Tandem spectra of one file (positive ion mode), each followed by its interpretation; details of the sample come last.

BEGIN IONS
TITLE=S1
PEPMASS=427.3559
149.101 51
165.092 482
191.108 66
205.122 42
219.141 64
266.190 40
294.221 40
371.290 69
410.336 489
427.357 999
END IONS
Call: The ion is C29H47O2+. A better scan would help confirm this. Retention time: 5.0 min.

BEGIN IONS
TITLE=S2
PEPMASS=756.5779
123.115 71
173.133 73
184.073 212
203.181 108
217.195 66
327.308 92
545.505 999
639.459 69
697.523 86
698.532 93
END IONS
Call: Ion formula probably C46H78NO7+. Estimated probability 0.52. Retention time: 5.1 min.

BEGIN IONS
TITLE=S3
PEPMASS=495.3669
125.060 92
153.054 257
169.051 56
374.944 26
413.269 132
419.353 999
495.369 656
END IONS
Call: Tentative formulas, best first: C29H51O6+ (72% of fragment height). Top candidate: [M+H]+ of C29H50O6. Retention time: 5.0 min.

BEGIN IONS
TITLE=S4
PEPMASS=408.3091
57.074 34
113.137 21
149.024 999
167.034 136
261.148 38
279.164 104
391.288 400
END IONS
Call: Likely formula C24H38O4 ([M+NH4]+, ion C24H42NO4+). Likely class: Benzene and substituted derivatives. Estimated probability 0.87. Retention time: 5.6 min.
Structure candidates for C24H38O4 [M+NH4]+, most likely first: Bis(2-ethylhexyl) terephthalate, CCCCC(CC)COC(=O)c1ccc(C(=O)OCC(CC)CCCC)cc1: 0.30 | bis(2-ethylhexyl) benzene-1,3-dicarboxylate, CCCCC(CC)COC(=O)c1cccc(C(=O)OCC(CC)CCCC)c1: 0.09 | dioctyl benzene-1,4-dicarboxylate, CCCCCCCCOC(=O)c1ccc(C(=O)OCCCCCCCC)cc1: 0.06 | bis(6-methylheptyl) benzene-1,3-dicarboxylate, CC(C)CCCCCOC(=O)c1cccc(C(=O)OCCCCCC(C)C)c1: 0.04 | dioctyl benzene-1,3-dicarboxylate, CCCCCCCCOC(=O)c1cccc(C(=O)OCCCCCCCC)c1: 0.04 | other: 0.47

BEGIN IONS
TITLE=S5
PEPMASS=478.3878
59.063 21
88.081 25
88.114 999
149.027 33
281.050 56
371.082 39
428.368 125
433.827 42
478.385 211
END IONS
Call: The ion is C29H52NO4+. A better scan would help confirm this. Retention time: 5.1 min.

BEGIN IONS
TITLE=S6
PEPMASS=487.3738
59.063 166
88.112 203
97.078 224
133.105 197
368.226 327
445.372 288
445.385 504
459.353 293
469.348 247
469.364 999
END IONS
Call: Mass differences fit H2O to 469.364. Fragments with one fitting formula: 88.112 C5H14N+. Retention time: 4.6 min.

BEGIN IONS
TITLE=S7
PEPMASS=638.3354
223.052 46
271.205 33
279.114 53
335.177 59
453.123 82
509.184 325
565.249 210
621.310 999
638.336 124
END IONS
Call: Ion formula probably C33H54NO7P2+. Estimated probability 0.59. Retention time: 4.7 min.
Structure candidates for C33H50O7P2 [M+NH4]+, most likely first: CC(C)(C)c1ccc(OP2OCC3(CO2)COP(=O)(Oc2ccc(C(C)(C)C)cc2C(C)(C)C)OC3)c(C(C)(C)C)c1: 0.39 | other: 0.61

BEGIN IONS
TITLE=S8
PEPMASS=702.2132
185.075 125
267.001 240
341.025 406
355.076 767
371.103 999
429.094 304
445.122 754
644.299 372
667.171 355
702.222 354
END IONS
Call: Likely siloxane background ion. Estimated probability 0.95. Retention time: 4.7 min.

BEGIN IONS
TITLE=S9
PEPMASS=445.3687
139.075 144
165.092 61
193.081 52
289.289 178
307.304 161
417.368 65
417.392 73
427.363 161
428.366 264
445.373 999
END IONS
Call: Not annotated. Retention time: 5.1 min.

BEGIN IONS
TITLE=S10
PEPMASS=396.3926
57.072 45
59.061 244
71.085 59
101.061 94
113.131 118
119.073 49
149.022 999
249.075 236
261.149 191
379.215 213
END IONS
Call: Fragments with one fitting formula: 101.061 C5H9O2+, 71.085 C5H11+, 59.061 C2H7N2+. Retention time: 4.6 min.

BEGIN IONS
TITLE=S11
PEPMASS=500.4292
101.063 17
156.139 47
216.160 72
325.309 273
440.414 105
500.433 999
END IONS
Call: Ion formula probably C29H58NO5+. A better scan would help confirm this. Estimated probability 0.64. Retention time: 5.5 min.

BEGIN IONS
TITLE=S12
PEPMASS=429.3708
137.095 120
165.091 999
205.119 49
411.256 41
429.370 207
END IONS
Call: Likely formula C29H48O2 ([M+H]+, ion C29H49O2+). Likely class: Prenol lipids. Estimated probability 0.84. Retention time: 5.1 min.
Structure candidates for C29H48O2 [M+H]+, most likely first: Cc1c(C)c2c(c(C)c1O)CCC(C)(C=CCC(C)CCCC(C)CCCC(C)C)O2: 0.19 | Cc1c(C)c2c(c(C)c1O)CCC(C)(CCCC(C)CCCC(C)CCC1CC1C)O2: 0.05 | C=C(C)C(CCC(C)CCCC(C)C)CCC1(C)CCc2c(C)c(O)c(C)c(C)c2O1: 0.04 | CCCCCCCCCCCCCC=CCC1(C)CCc2c(C)c(O)c(C)c(C)c2O1: 0.03 | other: 0.69

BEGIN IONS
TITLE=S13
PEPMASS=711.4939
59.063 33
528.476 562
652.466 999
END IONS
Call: Ion formula probably C42H67N2O7+. Another ion of the same compound would help confirm this. Estimated probability 0.83. Retention time: 5.5 min.

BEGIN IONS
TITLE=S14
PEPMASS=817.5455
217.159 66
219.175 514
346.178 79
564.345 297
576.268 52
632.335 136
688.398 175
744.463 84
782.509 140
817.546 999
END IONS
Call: Likely formula C48H69N3O7 ([M+NH4]+, ion C48H73N4O7+). Likely class: Benzene and substituted derivatives. Estimated probability 0.74. Retention time: 5.4 min.
Structure candidates for C48H69N3O7 [M+NH4]+, most likely first: CC(C)(C)c1cc(Cn2c(=O)n(Cc3cc(C(C)(C)C)c(O)c(C(C)(C)C)c3)c(=O)n(C(O)c3cc(C(C)(C)C)c(O)c(C(C)(C)C)c3)c2=O)cc(C(C)(C)C)c1O (in silico): 0.12 | CC(C)(C)c1cc(Cn2c(=O)n(Cc3cc(C(C)(C)C)c(O)c(C(C)(C)C)c3)c(=O)n(Cc3cc(C(C)(C)C)c(O)c(C(C)(C)CO)c3)c2=O)cc(C(C)(C)C)c1O (in silico): 0.04 | other: 0.84

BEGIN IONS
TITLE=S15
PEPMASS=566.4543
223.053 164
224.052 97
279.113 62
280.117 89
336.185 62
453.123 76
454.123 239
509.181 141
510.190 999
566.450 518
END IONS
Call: Ion formula probably C30H65NO6P+. Retention time: 4.7 min.

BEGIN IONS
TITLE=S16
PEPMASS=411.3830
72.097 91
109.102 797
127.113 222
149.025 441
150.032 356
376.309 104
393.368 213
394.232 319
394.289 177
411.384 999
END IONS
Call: The ion is C26H51O3+. Retention time: 4.7 min.

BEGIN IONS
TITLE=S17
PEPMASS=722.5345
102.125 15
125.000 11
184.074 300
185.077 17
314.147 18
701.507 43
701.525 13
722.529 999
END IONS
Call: Likely formula C38H76NO9P ([M+H]+, ion C38H77NO9P+). Estimated probability 0.72. Retention time: 5.2 min.

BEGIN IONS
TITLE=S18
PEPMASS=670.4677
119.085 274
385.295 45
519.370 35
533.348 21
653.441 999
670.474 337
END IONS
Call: Likely formula C40H60O7 ([M+NH4]+, ion C40H64NO7+). Estimated probability 0.78. Retention time: 5.5 min.
Structure candidates for C40H60O7 [M+NH4]+, most likely first: CCCCCCCCCCCCCCCCCC(=O)OCC(O)C1OC(c2ccc(C)cc2)OC2COC(c3ccc(C)cc3)OC21: 0.30 | CCCCCCCCCCCCCCCCCC(=O)OCC(O)C1OC(c2ccc(C)c(C)c2)OC2COC(c3ccccc3)OC21 (in silico): 0.03 | CCCCCCCCCCCCCCCC(=O)OCC(O)C1OC(c2ccc(CC)cc2)OC2COC(c3ccc(CC)cc3)OC21 (in silico): 0.03 | other: 0.64

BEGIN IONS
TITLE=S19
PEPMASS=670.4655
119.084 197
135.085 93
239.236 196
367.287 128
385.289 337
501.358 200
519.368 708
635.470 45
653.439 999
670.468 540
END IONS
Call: Ion formula probably C40H64NO7+. Estimated probability 0.62. Retention time: 5.1 min.

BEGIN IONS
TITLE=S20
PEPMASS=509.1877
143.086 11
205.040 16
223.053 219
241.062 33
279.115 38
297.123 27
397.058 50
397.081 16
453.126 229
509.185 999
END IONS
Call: Likely metal adduct ion. Estimated probability 0.66. Retention time: 4.7 min.

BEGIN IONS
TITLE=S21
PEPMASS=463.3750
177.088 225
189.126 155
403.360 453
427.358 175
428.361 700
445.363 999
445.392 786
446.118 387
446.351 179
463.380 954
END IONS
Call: The ion is C29H51O4+. A better scan would help confirm this. Retention time: 5.1 min.

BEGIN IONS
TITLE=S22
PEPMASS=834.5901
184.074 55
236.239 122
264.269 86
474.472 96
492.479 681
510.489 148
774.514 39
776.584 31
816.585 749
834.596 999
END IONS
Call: A weak lead: Hex2Cer 32:1;O2, C44H83NO13, [M+H]+. Estimated probability 0.57. Retention time: 5.3 min.

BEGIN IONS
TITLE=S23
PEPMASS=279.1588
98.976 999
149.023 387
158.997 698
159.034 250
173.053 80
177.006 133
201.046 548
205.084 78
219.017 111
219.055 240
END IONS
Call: Reads as calcium adduct ion (CaC10H27N2O4+). Estimated probability 0.73. Retention time: 5.1 min.

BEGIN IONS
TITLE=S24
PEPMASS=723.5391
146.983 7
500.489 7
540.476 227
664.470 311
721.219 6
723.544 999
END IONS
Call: A weak lead: SM 34:2;O2, C39H77N2O6P, [M+Na]+. Estimated probability 0.55. Retention time: 5.3 min.

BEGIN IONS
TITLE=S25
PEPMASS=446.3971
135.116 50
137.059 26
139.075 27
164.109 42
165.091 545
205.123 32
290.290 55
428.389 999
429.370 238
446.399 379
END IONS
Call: Ion formula probably C29H52NO2+. Another ion of the same compound would help confirm this. Estimated probability 0.60. Retention time: 5.1 min.

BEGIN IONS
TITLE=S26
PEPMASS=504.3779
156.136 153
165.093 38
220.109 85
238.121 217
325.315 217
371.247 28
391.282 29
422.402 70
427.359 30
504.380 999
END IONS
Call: No confident match or formula. Retention time: 5.6 min.

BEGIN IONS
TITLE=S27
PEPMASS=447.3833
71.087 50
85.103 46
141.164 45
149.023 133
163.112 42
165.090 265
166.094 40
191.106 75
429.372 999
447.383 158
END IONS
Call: Tentatively Tocopherylquinone, CC1=C(C)C(=O)C(CCC(C)(O)CCCC(C)CCCC(C)CCCC(C)C)=C(C)C1=O or a related isomer (C29H50O3, [M+H]+). Likely class: Prenol lipids. Estimated probability 0.57. Retention time: 5.5 min.
Structure candidates for C29H50O3 [M+H]+, most likely first: Tocopherylquinone, CC1=C(C)C(=O)C(CCC(C)(O)CCCC(C)CCCC(C)CCCC(C)C)=C(C)C1=O: 0.57 | Cc1c(O)c(C)c2c(c1CO)OC(C)(CCCC(C)CCCC(C)CCCC(C)C)CC2: 0.08 | Cc1c(C)c2c(c(C)c1O)CCC(C)(CCCC(C)CCCC(C)CCCC(C)(C)O)O2: 0.07 | 13-hydroxy-alpha-tocopherol, Cc1c(C)c2c(c(C)c1O)CCC(C)(CCCC(C)CCCC(C)CCCC(C)CO)O2: 0.03 | other: 0.25

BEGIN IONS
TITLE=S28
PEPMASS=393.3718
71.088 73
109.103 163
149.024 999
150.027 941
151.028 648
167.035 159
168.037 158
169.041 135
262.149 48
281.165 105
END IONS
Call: Ion formula probably C26H49O2+. Another ion of the same compound would help confirm this. Some main peaks are unassigned, so the spectrum may be mixed. Retention time: 4.6 min.

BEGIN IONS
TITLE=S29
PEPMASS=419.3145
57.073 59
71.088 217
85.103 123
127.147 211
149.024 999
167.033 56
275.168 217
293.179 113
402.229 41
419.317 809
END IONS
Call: The ion is C26H43O4+. Likely class: Benzene and substituted derivatives. A better scan would help confirm this. Estimated probability 0.98. Retention time: 4.9 min.
Structure candidates for C26H42O4 [M+H]+, most likely first: Diisononyl phthalate, CC(C)CCCCCCOC(=O)c1ccccc1C(=O)OCCCCCCC(C)C: 0.14 | Octyl decyl phthalate, CCCCCCCCCCOC(=O)c1ccccc1C(=O)OCCCCCCCC: 0.04 | Dinonyl phthalate, CCCCCCCCCOC(=O)c1ccccc1C(=O)OCCCCCCCCC: 0.03 | other: 0.79

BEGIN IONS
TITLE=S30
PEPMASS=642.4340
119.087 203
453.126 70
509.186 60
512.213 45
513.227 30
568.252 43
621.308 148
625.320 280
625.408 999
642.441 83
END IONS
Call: Tentative formulas, best first: C38H60NO7+ (34% of fragment height). Mass differences fit NH3 to 625.408. Fragments with one fitting formula: 119.087 C9H11+. Retention time: 4.7 min.

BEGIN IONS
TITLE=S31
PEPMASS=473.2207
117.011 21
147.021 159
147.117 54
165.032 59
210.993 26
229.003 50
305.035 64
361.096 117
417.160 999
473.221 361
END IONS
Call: Tentative formulas, best first: C23H39O6P2+ (97% of fragment height). Mass differences fit C4H8 to 417.160. Fragments with one fitting formula: 147.117 C11H15+. Retention time: 4.6 min.

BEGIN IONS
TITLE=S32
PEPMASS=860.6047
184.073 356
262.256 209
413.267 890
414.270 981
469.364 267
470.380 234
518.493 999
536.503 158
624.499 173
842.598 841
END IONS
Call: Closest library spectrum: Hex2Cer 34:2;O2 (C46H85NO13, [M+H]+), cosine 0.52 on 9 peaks; too weak to name it. Mass differences fit H2O to 842.598, C12H20O10 to 536.503. Retention time: 5.5 min.

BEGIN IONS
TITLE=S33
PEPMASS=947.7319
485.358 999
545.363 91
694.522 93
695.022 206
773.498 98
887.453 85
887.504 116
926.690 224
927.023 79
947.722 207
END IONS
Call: Ion formula probably C58H100NaO8+. Another ion of the same compound would help confirm this. Estimated probability 0.76. Retention time: 5.1 min.

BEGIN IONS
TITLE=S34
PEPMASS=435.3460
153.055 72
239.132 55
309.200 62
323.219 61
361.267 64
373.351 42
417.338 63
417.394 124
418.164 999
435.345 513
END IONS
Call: Ion formula probably C27H47O4+. Retention time: 4.6 min.

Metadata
Sample origin: Homo sapiens
Run details: clinical group: control; material: plasma
Data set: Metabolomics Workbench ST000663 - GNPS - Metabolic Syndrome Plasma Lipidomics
